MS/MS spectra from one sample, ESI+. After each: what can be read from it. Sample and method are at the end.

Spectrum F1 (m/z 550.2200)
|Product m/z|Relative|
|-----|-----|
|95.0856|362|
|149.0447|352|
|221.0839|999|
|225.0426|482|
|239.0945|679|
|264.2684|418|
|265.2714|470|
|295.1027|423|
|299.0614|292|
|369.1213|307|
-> Fragments with one fitting formula: 95.0856 C7H11+. Retention time: 3504 s.

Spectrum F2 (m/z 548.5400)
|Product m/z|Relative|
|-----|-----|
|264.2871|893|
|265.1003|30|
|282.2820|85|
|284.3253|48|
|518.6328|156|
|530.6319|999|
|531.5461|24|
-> Ion formula C36H70NO2+; adduct and structure open. A better scan would help confirm this. Some main peaks are unassigned, so the spectrum may be mixed. Retention time: 3514 s.

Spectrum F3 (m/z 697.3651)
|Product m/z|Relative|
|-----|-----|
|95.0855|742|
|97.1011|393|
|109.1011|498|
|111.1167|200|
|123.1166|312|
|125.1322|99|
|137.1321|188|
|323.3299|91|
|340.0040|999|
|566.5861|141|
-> Fragments with one fitting formula: 137.1321 C10H17+, 125.1322 C9H17+, 123.1166 C9H15+, 111.1167 C8H15+, 109.1011 C8H13+, 97.1011 C7H13+, 95.0855 C7H11+. Retention time: 3535 s.

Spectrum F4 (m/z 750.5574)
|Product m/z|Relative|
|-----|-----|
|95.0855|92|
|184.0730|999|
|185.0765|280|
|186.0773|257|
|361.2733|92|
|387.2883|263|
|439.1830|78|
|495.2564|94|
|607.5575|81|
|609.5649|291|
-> Fragments with one fitting formula: 95.0855 C7H11+. Retention time: 3553 s.

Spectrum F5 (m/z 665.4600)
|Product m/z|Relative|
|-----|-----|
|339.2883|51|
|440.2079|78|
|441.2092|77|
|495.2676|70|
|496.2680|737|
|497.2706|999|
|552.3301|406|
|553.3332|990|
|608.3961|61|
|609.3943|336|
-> Tentative composition C42H64O4P+. The selected precursor is its M+2 isotope peak. Retention time: 3554 s.

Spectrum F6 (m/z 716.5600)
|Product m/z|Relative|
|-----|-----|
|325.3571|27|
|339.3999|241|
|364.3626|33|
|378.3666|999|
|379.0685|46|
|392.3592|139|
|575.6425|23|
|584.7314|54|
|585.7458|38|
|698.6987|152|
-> Ion formula C40H79NO7P+; adduct and structure open. A better scan would help confirm this. Some main peaks are unassigned, so the spectrum may be mixed. Retention time: 3556 s.

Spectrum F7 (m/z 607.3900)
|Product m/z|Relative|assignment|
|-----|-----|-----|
|95.0856|999|C7H11+|
|97.1012|695|C7H13+|
|109.1011|726|C8H13+|
|111.1168|419|C8H15+|
|121.1011|374|C9H13+|
|123.1167|373|C9H15+|
|265.2523|559|C18H33O+|
|266.2555|473||
|495.2650|742|C30H40O4P+|
|551.3280|576|C34H48O4P+ loss of C4H8|
-> Likely formula C38H55O4P ([M+H]+, ion C38H56O4P+). Retention time: 3557 s.
Candidates for C38H55O4P [M+H]+, with the chance of each: 15% CC(C)(C)c1ccc(OP(=O)(Oc2ccc(C(C)(C)C)cc2C(C)(C)C)Oc2ccc(C(C)(C)C)cc2C(C)(C)C)cc1 (in silico) | 6% (2-tert-butylphenyl) bis(2,4-ditert-butylphenyl) phosphate, CC(C)(C)c1ccc(OP(=O)(Oc2ccccc2C(C)(C)C)Oc2ccc(C(C)(C)C)cc2C(C)(C)C)c(C(C)(C)C)c1 | 79% none of these

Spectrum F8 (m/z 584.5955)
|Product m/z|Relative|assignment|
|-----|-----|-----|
|283.2629|54|C18H35O2+|
|296.3309|149|C20H42N+|
|300.3257|58|C19H42NO+|
|338.3778|369|C23H48N+|
|352.3934|143|C24H50N+|
|384.3834|999|C24H50NO2+|
|398.3990|238|C25H52NO2+|
|412.4144|93|C26H54NO2+|
|426.4304|52|C27H56NO2+|
|584.5966|83|C37H78NO3+ precursor|
-> Tentative composition C37H78NO3+. Retention time: 3560 s.

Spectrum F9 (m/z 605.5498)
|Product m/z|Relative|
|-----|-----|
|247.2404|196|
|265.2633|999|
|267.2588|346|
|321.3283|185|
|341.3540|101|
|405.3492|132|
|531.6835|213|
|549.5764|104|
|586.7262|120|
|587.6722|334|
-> Ion formula C39H73O4+; adduct and structure open. A better scan would help confirm this. Retention time: 3579 s.

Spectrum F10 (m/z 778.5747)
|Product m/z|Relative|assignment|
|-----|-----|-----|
|359.3950|29||
|387.3745|351||
|392.3405|999||
|393.3350|32||
|420.3850|134|C27H50NO2+|
|637.6899|62||
|760.7163|188||
-> Ion formula C45H81NO7P+; adduct and structure open. Class: Glycerophospholipids. A better scan would help confirm this. Retention time: 3580 s.

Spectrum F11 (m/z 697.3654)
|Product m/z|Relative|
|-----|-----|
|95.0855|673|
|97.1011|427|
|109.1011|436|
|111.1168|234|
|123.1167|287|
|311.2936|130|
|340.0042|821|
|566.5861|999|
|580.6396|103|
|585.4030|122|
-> Fragments with one fitting formula: 123.1167 C9H15+, 111.1168 C8H15+, 109.1011 C8H13+, 97.1011 C7H13+, 95.0855 C7H11+. Retention time: 3597 s.

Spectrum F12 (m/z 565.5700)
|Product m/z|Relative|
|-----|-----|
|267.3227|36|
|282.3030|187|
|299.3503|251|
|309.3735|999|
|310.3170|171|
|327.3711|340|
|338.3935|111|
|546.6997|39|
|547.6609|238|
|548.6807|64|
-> Ion formula C36H73N2O2+; adduct and structure open. A better scan would help confirm this. Some main peaks are unassigned, so the spectrum may be mixed. Retention time: 3602 s.

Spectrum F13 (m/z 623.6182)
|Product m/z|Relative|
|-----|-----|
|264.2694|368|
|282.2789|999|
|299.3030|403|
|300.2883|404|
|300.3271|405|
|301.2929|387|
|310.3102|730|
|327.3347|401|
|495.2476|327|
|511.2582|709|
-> Not annotated. Retention time: 3606 s.

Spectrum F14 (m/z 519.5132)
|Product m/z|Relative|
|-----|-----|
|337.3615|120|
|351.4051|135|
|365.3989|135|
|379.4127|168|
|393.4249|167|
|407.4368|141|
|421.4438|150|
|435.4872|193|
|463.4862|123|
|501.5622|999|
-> Tentative composition C35H67O2+. A better scan would help confirm this. Some main peaks are unassigned, so the spectrum may be mixed. Retention time: 3607 s.

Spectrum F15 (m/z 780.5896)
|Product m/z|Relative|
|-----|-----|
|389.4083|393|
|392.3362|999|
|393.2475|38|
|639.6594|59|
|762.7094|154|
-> Ion formula C45H83NO7P+; adduct and structure open. A better scan would help confirm this. Retention time: 3619 s.

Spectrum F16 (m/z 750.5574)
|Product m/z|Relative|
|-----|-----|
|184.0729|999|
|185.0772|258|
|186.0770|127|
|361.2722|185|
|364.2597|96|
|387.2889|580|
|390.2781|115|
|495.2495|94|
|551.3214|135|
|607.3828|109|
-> Unassigned. Retention time: 3619 s.

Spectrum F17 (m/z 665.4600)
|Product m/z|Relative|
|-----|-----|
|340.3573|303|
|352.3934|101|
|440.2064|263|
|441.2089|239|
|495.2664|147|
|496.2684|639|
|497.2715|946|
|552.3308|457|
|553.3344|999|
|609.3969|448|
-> Tentative composition C42H64O4P+. The selected precursor is its M+2 isotope peak. Retention time: 3620 s.

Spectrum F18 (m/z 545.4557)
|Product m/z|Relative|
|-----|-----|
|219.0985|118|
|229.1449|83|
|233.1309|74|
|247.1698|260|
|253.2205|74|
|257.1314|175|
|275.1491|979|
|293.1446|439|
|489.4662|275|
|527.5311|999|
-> Tentative composition C35H61O4+. A better scan would help confirm this. Some main peaks are unassigned, so the spectrum may be mixed. Retention time: 3624 s.

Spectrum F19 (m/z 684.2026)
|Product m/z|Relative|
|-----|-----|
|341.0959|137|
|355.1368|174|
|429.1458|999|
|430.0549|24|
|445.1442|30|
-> Likely siloxane background ion. A better scan would help confirm this. Retention time: 3630 s.

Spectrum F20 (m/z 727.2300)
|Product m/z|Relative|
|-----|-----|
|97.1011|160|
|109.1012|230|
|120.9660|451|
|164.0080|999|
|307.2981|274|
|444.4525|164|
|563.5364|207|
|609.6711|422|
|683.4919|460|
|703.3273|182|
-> Fragments with one fitting formula: 109.1012 C8H13+, 97.1011 C7H13+. Retention time: 3638 s.

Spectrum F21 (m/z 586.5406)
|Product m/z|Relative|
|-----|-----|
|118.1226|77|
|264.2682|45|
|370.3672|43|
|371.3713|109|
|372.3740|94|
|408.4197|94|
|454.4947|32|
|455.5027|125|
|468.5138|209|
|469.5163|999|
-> Tentative composition C35H72NO5+. A better scan would help confirm this. Retention time: 3639 s.

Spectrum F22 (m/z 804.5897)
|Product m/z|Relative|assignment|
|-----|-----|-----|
|184.0490|29||
|385.3349|267|C26H43NO+•|
|420.3903|999||
|421.2591|22||
|761.7412|42||
|786.7096|175||
-> Ion formula C47H83NO7P+; adduct and structure open. Class: Glycerophospholipids. A better scan would help confirm this. Retention time: 3640 s.

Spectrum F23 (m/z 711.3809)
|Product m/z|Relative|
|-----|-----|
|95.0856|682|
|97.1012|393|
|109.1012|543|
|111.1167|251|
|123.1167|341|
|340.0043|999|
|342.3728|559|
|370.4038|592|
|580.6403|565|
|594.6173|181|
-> Fragments with one fitting formula: 123.1167 C9H15+, 111.1167 C8H15+, 109.1012 C8H13+, 97.1012 C7H13+, 95.0856 C7H11+. Retention time: 3640 s.

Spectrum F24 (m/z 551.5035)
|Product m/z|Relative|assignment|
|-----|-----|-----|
|95.0856|398|C7H11+|
|97.1012|138|C7H13+|
|109.1012|284|C8H13+|
|111.1168|52|C8H15+|
|123.1168|179|C9H15+|
|137.1324|90|C10H17+|
|239.2367|279|C16H31O+|
|439.2032|91||
|495.2650|222||
|551.5031|999|C35H67O4+ precursor|
-> Ion formula C35H67O4+; adduct and structure open. Class: Glycerolipids. Retention time: 3642 s.

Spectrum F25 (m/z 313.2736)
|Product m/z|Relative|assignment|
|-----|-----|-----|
|95.0856|117|C7H11+|
|97.1012|39|C7H13+|
|103.0754|16|C5H11O2+|
|109.1012|81|C8H13+|
|111.1169|13|C8H15+|
|123.1168|46|C9H15+|
|137.1323|21|C10H17+|
|239.2368|50|C16H31O+ loss of C3H6O2|
|257.2472|132|C16H33O2+ loss of C3H4O|
|313.2735|999|C19H37O3+ precursor|
-> Probably MG 16:0, C19H38O4, as [M+H-H2O]+. Retention time: 3643 s.

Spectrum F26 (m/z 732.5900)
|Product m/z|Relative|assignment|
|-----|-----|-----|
|184.0685|361||
|339.3578|191||
|340.3609|229||
|341.3921|75||
|392.4019|815||
|393.3705|999|C26H49O2+|
|394.3517|340||
|591.6758|87||
|713.7499|275||
|714.7474|235||
-> Ion formula C41H83NO7P+; adduct and structure open. Class: Glycerophospholipids. A better scan would help confirm this. Retention time: 3649 s.

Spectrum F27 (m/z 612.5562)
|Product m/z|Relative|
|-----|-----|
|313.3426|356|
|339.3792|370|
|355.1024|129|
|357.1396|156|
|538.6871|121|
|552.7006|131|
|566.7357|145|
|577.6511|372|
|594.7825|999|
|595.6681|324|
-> Ion formula C37H74NO5+; adduct and structure open. A better scan would help confirm this. Some main peaks are unassigned, so the spectrum may be mixed. Retention time: 3653 s.

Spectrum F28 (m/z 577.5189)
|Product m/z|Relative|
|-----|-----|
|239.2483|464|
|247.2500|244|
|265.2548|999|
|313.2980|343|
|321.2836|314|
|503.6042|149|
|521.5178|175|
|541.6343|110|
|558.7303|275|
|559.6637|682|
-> Tentative composition C37H69O4+. Retention time: 3655 s.

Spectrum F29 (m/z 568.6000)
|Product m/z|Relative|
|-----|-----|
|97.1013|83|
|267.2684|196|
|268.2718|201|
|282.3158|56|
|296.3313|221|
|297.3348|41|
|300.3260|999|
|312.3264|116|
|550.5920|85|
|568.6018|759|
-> Candidate ion formulas, none certain: C37H78NO2+ 0.76. Top candidate: [M+H]+ of C37H77NO2. Under C37H78NO2+: main product ions: 550.5920 C37H76NO+, 312.3264 C20H42NO+, 300.3260 C19H42NO+, 296.3313 C20H42N+, 282.3158 C19H40N+, 267.2684 C18H35O+, 97.1013 C7H13+. Retention time: 3660 s.

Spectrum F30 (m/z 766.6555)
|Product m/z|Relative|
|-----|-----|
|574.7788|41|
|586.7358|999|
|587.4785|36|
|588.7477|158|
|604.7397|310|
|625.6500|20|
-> Ion formula C46H88NO7+; adduct and structure open. A better scan would help confirm this. Some main peaks are unassigned, so the spectrum may be mixed. Retention time: 3665 s.

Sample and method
Organism: Homo sapiens
Instrument: LTQ Orbitrap Velos
Method: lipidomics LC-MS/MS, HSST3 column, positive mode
Treatment: mock infection (control)
Material: primary lung fibroblasts
Time: 36 h
Project: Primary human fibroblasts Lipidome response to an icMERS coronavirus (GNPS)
